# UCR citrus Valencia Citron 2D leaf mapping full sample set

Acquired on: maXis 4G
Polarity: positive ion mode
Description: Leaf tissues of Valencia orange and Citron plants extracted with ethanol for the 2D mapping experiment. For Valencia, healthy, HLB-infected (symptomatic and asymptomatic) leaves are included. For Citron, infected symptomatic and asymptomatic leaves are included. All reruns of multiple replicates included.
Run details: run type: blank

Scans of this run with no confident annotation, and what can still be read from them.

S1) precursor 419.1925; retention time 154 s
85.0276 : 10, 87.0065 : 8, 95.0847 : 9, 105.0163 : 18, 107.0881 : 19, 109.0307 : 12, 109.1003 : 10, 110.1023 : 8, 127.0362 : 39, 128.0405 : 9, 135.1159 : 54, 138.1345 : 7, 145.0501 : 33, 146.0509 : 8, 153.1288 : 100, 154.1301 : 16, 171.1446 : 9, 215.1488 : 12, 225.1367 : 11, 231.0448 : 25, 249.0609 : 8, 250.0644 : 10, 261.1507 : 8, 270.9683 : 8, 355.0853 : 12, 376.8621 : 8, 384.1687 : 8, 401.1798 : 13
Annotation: Tentative composition C19H31O10+. This scan alone may not settle the call.

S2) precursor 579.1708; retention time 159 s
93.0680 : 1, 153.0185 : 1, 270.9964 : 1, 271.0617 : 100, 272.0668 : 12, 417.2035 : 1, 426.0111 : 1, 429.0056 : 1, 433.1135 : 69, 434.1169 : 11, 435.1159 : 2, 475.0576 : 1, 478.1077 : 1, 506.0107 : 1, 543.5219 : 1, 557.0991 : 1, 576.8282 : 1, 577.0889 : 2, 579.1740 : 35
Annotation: Composition C27H31O14+; not identified further. This scan alone may not settle the call.

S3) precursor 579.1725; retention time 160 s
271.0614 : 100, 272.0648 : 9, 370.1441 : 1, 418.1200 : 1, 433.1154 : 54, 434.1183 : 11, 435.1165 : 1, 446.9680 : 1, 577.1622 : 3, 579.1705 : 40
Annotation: Tentatively Isorhoifolin, CC1OC(OCC2OC(Oc3cc(O)c4c(=O)cc(-c5ccc(O)cc5)oc4c3)C(O)C(O)C2O)C(O)C(O)C1O or a related isomer (C27H30O14, [M+H]+). (p = 0.68).
Assigned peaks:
  579.1705 C27H31O14+ precursor
  433.1154 C21H21O10+ (C6H10O4 lost)
  271.0614 C15H11O5+
Structure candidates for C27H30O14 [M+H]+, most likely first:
  0.68 Isorhoifolin, CC1OC(OCC2OC(Oc3cc(O)c4c(=O)cc(-c5ccc(O)cc5)oc4c3)C(O)C(O)C2O)C(O)C(O)C1O
  0.32 not listed

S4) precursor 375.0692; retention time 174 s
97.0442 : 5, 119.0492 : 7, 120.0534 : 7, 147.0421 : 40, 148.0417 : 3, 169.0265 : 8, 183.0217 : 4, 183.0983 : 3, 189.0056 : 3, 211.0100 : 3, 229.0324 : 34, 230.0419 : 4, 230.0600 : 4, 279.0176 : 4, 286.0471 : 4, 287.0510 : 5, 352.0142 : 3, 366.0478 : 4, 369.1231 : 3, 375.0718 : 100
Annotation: Candidate ion formulas, none certain: C16H15ClF3N2O3+, score 0.11.

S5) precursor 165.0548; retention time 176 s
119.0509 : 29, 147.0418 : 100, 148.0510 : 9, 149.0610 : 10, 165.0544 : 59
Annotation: Composition C9H9O3+; not identified further. This scan alone may not settle the call.

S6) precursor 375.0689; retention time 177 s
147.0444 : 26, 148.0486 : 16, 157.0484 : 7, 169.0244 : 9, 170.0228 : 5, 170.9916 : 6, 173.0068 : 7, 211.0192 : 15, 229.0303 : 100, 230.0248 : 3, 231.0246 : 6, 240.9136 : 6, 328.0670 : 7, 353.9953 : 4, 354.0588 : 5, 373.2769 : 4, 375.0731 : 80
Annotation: Candidate ion formulas, none certain: C13H15N2O11+, score 0.14.

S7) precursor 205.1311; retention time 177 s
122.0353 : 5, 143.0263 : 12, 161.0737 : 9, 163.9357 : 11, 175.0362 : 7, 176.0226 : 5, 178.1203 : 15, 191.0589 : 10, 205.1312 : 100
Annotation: Composition C10H18N2NaO+; not identified further. This scan alone may not settle the call.

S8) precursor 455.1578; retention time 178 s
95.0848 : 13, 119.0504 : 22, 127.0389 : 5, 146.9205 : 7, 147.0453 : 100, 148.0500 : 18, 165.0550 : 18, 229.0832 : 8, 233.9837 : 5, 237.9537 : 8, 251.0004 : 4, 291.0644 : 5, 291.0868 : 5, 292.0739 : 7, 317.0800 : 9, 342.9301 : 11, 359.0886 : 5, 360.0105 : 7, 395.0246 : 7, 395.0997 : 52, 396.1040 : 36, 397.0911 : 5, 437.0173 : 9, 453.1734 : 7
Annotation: Tentative composition C21H27O11+. This scan alone may not settle the call.

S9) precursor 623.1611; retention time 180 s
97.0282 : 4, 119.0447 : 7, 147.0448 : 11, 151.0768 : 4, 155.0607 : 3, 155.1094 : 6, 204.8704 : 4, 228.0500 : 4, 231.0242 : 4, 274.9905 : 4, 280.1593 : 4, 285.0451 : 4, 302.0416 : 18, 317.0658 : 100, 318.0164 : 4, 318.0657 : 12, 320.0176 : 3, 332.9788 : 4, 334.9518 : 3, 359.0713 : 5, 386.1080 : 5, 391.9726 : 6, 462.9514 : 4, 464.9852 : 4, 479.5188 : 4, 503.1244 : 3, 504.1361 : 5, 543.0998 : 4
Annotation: Ion C28H31O16+, likely [M+H]+ of C28H30O16; structure open. Class: Flavonoids. (p = 0.74).
Assigned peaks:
  543.0998 C22H23O16+ (C6H8 lost)
  317.0658 C16H13O7+
  147.0448 C9H7O2+

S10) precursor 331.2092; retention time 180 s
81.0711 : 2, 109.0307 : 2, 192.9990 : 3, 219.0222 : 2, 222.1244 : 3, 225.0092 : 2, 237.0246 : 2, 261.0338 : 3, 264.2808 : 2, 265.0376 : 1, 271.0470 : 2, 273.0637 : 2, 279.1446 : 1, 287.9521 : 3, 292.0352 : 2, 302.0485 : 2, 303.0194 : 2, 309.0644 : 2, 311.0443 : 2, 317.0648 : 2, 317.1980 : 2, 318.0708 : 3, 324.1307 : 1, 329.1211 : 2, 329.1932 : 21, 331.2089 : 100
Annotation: Composition C15H32NaO6+; not identified further. Another ion of the same compound would help confirm this.

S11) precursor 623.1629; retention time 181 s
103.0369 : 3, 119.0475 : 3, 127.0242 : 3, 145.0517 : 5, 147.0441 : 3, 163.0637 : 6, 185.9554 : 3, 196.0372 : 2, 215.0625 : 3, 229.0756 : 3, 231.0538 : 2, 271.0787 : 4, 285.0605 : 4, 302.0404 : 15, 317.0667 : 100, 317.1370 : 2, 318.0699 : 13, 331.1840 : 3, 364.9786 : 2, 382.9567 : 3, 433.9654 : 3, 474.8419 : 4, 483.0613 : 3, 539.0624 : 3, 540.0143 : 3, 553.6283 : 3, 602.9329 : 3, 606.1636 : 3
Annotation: Ion C28H31O16+, likely [M+H]+ of C28H30O16; structure open. (p = 0.78).
Assigned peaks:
  317.0667 C16H13O7+

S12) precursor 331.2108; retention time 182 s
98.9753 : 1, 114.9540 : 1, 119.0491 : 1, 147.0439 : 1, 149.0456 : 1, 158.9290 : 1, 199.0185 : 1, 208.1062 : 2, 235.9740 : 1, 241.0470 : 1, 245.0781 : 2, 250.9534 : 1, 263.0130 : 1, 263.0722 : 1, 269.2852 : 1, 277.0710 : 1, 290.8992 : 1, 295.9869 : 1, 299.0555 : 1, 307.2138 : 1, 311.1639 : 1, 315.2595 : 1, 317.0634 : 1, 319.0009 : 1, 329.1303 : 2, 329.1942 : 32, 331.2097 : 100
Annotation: Tentative composition C15H32NaO6+. Another ion of the same compound would help confirm this.

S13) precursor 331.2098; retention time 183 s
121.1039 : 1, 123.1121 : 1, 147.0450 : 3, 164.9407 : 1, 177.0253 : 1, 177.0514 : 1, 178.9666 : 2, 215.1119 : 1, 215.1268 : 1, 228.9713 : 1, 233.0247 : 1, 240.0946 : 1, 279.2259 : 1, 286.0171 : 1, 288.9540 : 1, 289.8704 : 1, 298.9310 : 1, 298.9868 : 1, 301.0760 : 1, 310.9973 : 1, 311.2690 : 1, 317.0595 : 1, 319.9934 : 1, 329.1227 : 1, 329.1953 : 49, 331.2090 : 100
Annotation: Tentative composition C15H32NaO6+. Another ion of the same compound would help confirm this.

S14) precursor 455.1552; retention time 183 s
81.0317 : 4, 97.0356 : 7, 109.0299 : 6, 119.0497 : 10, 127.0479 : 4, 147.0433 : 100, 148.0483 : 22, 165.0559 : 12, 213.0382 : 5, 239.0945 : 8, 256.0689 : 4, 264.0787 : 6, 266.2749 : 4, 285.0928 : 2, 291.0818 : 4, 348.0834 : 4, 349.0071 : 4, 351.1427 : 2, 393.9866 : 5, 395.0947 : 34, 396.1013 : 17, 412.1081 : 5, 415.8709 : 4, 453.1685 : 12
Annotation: Tentative composition C21H27O11+. This scan alone may not settle the call. (p = 0.81).
Assigned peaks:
  395.0947 C18H19O10+ (C3H8O lost)
  213.0382 C9H9O6+
  147.0433 C9H7O2+
  119.0497 C8H7O+

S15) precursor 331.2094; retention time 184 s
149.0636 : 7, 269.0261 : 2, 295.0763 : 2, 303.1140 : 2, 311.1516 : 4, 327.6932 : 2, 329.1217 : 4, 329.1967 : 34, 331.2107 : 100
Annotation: Composition C15H32NaO6+; not identified further. Another ion of the same compound would help confirm this.

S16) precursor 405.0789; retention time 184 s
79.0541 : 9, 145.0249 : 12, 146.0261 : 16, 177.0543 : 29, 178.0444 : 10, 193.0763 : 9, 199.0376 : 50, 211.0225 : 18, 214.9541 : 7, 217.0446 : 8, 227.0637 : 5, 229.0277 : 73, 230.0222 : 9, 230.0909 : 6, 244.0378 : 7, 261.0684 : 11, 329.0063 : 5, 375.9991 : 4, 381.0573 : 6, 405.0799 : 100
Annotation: Tentative composition C17H18NaO10+. (p = 0.88).
Assigned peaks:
  405.0799 C17H18NaO10+ precursor
  217.0446 C10H10NaO4+ (C7H8O6 lost)
  177.0543 C10H9O3+
  145.0249 C7H6NaO2+
  79.0541 C6H7+
Structure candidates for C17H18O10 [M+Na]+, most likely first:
  0.13 COC(=O)C(O)C1OC(=O)C(O)C1OC(=O)C=Cc1ccc(O)c(OC)c1
  0.07 COC(=O)C(CC(=O)O)C(OC(=O)C=Cc1ccc(O)c(OC)c1)C(=O)O (in silico)
  0.03 COC(=O)C(CC(=O)O)C(OC(=O)C=Cc1ccc(OC)c(O)c1)C(=O)O (in silico)
  0.03 COc1cc(C=CC(=O)OC(=CC(OC)C(O)C(=O)O)C(=O)O)ccc1O (in silico)
  0.74 not listed

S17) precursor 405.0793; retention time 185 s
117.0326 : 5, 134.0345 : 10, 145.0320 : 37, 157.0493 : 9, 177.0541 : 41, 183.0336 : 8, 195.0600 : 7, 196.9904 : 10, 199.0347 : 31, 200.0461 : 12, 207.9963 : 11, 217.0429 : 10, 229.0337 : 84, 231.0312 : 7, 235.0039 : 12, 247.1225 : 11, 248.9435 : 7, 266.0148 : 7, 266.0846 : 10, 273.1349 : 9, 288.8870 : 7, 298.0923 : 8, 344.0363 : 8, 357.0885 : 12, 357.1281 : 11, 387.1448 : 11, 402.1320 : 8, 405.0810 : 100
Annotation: Ion C17H18NaO10+, likely [M+Na]+ of C17H18O10; structure open. This scan alone may not settle the call. (p = 0.92).
Assigned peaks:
  405.0810 C17H18NaO10+ precursor
  229.0337 C9H9O7+ (C8H9NaO3 lost)
  199.0347 C10H8NaO3+
  196.9904 C2H6NaO9+
  177.0541 C10H9O3+
  157.0493 C7H9O4+
  117.0326 C8H5O+
Structure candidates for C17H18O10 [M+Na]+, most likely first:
  0.19 COC(=O)C(O)C1OC(=O)C(O)C1OC(=O)C=Cc1ccc(O)c(OC)c1
  0.08 COC(=O)C(CC(=O)O)C(OC(=O)C=Cc1ccc(O)c(OC)c1)C(=O)O (in silico)
  0.03 COC(=O)C(OC(=O)C=Cc1ccc(O)c(OC)c1)C(CC(=O)O)C(=O)O (in silico)
  0.70 not listed

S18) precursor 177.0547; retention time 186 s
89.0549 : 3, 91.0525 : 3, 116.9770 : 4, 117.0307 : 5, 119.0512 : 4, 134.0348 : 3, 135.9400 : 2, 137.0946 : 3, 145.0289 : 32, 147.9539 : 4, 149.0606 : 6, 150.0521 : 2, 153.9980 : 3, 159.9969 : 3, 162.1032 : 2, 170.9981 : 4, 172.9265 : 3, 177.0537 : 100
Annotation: Ion C10H9O3+, likely [M+H]+ of C10H8O3; structure open. (p = 0.89).
Assigned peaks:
  177.0537 C10H9O3+ precursor
  149.0606 C9H9O2+ (CO lost)
  145.0289 C9H5O2+ (CH4O lost)

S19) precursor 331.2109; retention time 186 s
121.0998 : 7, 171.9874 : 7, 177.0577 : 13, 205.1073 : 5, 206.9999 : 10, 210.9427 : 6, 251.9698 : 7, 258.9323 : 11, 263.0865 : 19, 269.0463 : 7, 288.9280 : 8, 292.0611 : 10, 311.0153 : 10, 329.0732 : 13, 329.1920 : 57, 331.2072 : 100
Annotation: Tentative composition C15H32NaO6+. Another ion of the same compound would help confirm this.
